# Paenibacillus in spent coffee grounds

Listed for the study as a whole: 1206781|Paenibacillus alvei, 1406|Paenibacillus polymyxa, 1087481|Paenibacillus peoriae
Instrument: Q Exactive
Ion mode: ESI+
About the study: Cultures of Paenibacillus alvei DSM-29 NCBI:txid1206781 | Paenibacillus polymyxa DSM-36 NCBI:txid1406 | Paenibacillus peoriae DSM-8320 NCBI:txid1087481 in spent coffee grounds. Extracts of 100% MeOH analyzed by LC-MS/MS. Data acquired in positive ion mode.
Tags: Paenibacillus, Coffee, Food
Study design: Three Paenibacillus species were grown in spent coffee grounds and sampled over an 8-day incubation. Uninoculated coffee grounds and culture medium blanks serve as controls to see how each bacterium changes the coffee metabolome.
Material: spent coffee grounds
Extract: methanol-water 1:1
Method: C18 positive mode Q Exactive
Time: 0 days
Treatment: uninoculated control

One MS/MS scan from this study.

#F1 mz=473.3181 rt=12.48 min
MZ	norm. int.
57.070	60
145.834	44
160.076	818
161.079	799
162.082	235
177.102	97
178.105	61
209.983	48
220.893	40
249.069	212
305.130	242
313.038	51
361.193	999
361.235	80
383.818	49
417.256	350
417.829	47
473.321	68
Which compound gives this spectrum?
Composition C29H46O3P+; not identified further. This scan alone may not settle the call. Much of the strong signal is not assigned to this ion.
